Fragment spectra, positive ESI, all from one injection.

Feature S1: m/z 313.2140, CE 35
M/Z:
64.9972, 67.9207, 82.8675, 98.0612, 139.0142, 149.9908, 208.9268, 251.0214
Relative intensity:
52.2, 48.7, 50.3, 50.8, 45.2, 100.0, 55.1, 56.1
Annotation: The ion is C16H34KO3+. This ion alone may not settle the call. Much of the strong signal is not assigned to this ion. RT = 22.3 min

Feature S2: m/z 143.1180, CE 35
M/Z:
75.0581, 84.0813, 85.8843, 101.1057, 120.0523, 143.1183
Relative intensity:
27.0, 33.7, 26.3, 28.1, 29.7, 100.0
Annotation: The ion is C7H15N2O+. RT = 22.3 min

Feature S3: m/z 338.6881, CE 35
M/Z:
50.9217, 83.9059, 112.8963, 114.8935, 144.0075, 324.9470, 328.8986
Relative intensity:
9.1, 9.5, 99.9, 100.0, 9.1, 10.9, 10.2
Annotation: Reads as inorganic or metal-containing ion. A better scan would help confirm this. RT = 22.3 min

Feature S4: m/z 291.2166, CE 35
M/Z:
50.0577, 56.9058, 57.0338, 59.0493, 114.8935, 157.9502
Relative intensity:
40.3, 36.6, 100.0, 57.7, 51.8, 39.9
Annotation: Main product ions: 59.0493 C3H7O+, 57.0338 C3H5O+. Best ion formula, uncertain: C15H31O5+. Much of the strong signal is not assigned to this ion. RT = 22.3 min

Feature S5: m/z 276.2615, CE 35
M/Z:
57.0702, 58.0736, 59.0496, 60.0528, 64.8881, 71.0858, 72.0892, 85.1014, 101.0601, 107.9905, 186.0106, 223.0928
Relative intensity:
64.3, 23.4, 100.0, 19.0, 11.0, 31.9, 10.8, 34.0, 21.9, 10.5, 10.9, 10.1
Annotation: Ion C16H35O3+, likely [M+H]+ of C16H34O3; structure open. The selected precursor is its M+1 isotope peak. RT = 22.4 min

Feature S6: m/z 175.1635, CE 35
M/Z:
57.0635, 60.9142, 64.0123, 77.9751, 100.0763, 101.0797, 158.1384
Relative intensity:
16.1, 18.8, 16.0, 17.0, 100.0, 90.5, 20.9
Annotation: Losses from the precursor: NH3 to 158.1384. The ion is C8H20N3O+. The selected precursor is its M+1 isotope peak. RT = 22.3 min

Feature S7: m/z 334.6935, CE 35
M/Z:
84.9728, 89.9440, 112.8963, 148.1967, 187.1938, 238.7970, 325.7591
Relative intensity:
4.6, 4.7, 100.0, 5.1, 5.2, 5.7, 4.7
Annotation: Reads as inorganic or metal-containing ion. RT = 22.3 min

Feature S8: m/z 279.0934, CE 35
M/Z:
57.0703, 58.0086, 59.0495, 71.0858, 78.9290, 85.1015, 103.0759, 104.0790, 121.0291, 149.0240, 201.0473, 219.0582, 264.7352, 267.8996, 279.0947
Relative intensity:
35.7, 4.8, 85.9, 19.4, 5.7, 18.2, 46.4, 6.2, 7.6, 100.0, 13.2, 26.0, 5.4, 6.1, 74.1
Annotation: Best ion formula, uncertain: C18H16OP+. The spectrum may be mixed. RT = 22.3 min

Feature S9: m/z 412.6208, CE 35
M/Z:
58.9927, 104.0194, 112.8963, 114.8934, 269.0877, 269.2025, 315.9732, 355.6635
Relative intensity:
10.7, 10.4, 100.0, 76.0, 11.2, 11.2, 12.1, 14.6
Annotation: Reads as inorganic or metal-containing ion. RT = 22.3 min

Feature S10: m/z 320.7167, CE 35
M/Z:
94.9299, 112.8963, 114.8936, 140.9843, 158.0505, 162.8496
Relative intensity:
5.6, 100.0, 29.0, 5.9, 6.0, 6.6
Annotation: Reads as inorganic or metal-containing ion. A better scan would help confirm this. RT = 22.3 min

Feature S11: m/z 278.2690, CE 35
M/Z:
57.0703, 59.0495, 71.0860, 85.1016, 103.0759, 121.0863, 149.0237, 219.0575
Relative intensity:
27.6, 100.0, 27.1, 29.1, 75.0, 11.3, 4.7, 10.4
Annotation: Peaks explained: 121.0863 C5H13O3+, 103.0759 C5H11O2+, 85.1016 C6H13+, 71.0860 C5H11+, 59.0495 C3H7O+, 57.0703 C4H9+. [M+NH4]+ of C15H32O3; a weak lead is 1-[2-(2-methoxyethoxy)ethoxy]decane, CCCCCCCCCCOCCOCCOC or something close to it. Class: Organooxygen compounds. RT = 22.4 min.
Chance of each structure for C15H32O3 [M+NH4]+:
52% 1-[2-(2-methoxyethoxy)ethoxy]decane, CCCCCCCCCCOCCOCCOC
4% 2-(1-decoxypropan-2-yloxy)ethanol, CCCCCCCCCCOCC(C)OCCO
44% other

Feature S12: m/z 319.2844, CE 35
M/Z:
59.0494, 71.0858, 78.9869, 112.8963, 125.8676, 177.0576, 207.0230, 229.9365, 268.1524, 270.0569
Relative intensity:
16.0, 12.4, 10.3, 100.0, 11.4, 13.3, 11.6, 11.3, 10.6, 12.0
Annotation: Unassigned. RT = 22.3 min

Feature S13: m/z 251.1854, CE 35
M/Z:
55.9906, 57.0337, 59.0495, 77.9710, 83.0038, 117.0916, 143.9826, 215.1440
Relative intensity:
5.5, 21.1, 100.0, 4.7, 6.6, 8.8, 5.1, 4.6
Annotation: Peaks explained: 59.0495 C3H7O+, 57.0337 C3H5O+. [M+H]+ of C12H26O5; a weak lead is Tetrapropylene glycol, CC(O)COC(C)COC(C)COC(C)CO or something close to it. RT = 22.4 min.
Chance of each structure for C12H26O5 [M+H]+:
32% Tetrapropylene glycol, CC(O)COC(C)COC(C)COC(C)CO
7% CC(O)COCC(C)OC(C)COCC(C)O
6% 1-[2-[2-(2-hydroxypropoxy)propoxy]propoxy]propan-2-ol, CC(O)COCC(C)OCC(C)OCC(C)O
4% 3-[3-[3-(3-hydroxypropoxy)propoxy]propoxy]propan-1-ol, OCCCOCCCOCCCOCCCO
51% other

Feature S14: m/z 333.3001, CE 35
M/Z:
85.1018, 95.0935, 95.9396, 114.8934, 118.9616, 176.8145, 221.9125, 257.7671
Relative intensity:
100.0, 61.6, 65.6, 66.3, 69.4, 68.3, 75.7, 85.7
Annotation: Best ion formula, uncertain: C19H41O4+. Much of the strong signal is not assigned to this ion. RT = 22.3 min

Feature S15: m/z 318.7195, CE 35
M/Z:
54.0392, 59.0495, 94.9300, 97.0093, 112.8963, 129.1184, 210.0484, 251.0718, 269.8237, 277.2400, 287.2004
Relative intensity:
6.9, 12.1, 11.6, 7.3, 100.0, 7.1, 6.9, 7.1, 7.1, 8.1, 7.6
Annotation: Reads as inorganic or metal-containing ion. The spectrum may be mixed. RT = 22.3 min

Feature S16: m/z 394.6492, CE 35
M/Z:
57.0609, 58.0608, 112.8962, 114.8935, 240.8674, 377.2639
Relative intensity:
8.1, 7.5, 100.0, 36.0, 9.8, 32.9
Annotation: Reads as inorganic or metal-containing ion. A better scan would help confirm this. RT = 22.3 min

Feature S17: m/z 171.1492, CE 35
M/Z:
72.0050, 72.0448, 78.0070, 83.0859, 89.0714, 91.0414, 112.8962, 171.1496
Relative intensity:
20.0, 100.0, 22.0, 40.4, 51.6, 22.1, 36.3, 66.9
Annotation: Main product ions: 89.0714 C3H9N2O+, 72.0448 C3H6NO+. Tentatively 3-Cyclohexyl-1,1-dimethylurea, CN(C)C(=O)NC1CCCCC1 (C9H18N2O, [M+H]+). RT = 22.3 min.
Chance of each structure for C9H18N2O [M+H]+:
57% 3-Cyclohexyl-1,1-dimethylurea, CN(C)C(=O)NC1CCCCC1
5% N,N,4,4,6-pentamethyl-5,6-dihydro-1,3-oxazin-2-amine, CC1CC(C)(C)N=C(N(C)C)O1
38% other

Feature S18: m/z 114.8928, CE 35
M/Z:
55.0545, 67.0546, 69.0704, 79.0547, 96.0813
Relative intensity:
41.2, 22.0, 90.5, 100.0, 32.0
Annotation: Unknown. RT = 22.4 min

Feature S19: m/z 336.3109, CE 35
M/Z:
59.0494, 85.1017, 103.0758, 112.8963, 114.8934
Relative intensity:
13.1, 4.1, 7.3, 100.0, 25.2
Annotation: Fragments: 103.0758 C5H11O2+, 59.0494 C3H7O+. Best ion formula, uncertain: C18H42NO4+. Much of the strong signal is not assigned to this ion. The spectrum may be mixed. RT = 22.3 min

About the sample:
Source: Vibrio cholerae
Acquired on: Thermo Fusion Orbitrap
Study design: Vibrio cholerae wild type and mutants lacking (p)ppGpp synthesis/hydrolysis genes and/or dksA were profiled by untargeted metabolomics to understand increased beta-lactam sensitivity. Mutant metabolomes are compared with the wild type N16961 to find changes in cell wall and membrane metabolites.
Strain: N16961 background
Method: hilic pos
Material: bacterial cells
Run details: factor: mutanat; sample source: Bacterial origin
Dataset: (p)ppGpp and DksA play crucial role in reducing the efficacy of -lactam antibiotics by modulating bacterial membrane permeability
